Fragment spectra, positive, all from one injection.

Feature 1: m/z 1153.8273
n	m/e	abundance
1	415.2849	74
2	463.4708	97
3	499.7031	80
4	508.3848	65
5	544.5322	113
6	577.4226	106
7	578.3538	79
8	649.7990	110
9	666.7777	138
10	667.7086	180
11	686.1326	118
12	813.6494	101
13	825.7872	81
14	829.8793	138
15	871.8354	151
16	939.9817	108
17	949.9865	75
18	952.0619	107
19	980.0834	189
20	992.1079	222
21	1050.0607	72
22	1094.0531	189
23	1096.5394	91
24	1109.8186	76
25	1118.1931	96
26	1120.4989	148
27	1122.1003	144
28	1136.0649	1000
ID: Ion formula probably C60H117N2O18+. This ion alone may not settle the call. It comes off at 3692 s.

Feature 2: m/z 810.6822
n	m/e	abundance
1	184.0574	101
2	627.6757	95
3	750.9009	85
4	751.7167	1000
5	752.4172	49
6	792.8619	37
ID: Composition C48H92NO8+; not identified further. A better scan would help confirm this. Much of the strong signal is not assigned to this ion. It comes off at 3709 s.

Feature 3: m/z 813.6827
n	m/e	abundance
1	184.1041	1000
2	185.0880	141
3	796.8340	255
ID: Ion formula probably C47H94N2O6P+. A better scan would help confirm this. Much of the strong signal is not assigned to this ion. It comes off at 3698 s.

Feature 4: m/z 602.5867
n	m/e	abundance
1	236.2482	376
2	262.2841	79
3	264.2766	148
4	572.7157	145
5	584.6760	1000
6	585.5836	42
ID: Composition C40H76NO2+; not identified further. A better scan would help confirm this. Much of the strong signal is not assigned to this ion. It comes off at 3704 s.

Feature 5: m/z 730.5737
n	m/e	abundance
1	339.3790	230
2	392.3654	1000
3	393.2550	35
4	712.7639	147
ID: Ion formula probably C41H81NO7P+. Class: Glycerophospholipids. It comes off at 3693 s.

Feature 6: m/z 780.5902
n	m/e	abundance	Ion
1	278.2723	31
2	361.3113	225	C24H41O2+
3	389.3331	214
4	392.3503	563	C25H46NO2+
5	420.3557	1000	C27H48O3+•
6	600.7976	73
7	639.6731	84
8	721.5955	56
9	762.7202	246
ID: Ion formula probably C45H83NO7P+. A better scan would help confirm this. It comes off at 3707 s.

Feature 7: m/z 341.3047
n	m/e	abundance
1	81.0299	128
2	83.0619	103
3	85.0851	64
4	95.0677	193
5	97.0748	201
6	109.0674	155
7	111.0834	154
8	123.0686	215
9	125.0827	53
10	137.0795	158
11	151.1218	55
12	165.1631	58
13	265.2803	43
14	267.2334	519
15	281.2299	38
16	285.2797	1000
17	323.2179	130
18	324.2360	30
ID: Ion formula probably C21H41O3+. It comes off at 3697 s.

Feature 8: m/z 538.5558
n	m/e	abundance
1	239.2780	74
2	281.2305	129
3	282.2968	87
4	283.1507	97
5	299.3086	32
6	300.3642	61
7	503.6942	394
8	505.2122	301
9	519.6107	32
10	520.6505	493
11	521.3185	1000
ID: Ion formula probably C35H72NO2+. A better scan would help confirm this. Much of the strong signal is not assigned to this ion. It comes off at 3705 s.

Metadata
Organism or sample type: Homo sapiens
MS platform: LTQ Orbitrap Velos
Material: primary lung fibroblasts
Time: 12 h
Method: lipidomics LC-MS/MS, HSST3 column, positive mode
Treatment: icMERS-CoV infection
Project: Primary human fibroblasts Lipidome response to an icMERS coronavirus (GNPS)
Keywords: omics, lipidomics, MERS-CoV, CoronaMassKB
